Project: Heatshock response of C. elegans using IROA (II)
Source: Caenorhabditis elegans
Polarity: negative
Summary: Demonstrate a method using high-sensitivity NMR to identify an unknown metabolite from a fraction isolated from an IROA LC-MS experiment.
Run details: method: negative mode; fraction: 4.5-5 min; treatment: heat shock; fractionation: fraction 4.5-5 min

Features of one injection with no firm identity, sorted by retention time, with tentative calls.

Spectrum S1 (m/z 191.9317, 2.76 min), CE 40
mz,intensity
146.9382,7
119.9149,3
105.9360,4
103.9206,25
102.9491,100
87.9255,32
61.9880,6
Likely inorganic or metal-containing ion. Confidence 0.80. The spectrum may be mixed.

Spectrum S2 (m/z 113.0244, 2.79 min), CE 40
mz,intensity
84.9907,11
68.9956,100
Tentative composition C5H5O3-. Much of the strong signal is not assigned to this ion. The spectrum may be mixed.

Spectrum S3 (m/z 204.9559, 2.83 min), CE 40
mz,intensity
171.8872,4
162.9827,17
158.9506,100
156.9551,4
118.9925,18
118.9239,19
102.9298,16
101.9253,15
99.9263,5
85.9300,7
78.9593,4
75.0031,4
Likely inorganic or metal-containing ion. Confidence 0.80.

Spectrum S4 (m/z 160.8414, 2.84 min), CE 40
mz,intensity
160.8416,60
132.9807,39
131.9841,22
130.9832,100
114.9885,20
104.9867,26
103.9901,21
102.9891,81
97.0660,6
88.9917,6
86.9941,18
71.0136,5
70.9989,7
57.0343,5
No formula scored well. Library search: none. The spectrum may be mixed.

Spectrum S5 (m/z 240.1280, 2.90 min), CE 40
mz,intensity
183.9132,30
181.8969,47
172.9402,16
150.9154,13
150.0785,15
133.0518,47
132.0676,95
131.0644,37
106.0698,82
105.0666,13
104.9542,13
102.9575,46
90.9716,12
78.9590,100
No formula scored well. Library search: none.

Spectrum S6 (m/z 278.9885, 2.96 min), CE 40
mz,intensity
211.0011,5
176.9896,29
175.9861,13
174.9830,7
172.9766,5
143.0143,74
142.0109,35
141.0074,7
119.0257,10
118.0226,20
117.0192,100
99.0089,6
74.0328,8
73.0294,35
No formula scored well. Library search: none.

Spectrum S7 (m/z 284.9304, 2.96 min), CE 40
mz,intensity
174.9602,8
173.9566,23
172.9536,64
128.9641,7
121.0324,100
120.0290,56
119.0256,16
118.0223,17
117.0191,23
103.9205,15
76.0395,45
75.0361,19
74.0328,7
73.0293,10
No formula scored well. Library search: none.

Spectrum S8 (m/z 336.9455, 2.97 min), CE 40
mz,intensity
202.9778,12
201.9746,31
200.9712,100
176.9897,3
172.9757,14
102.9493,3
Likely inorganic or metal-containing ion. Confidence 0.65.
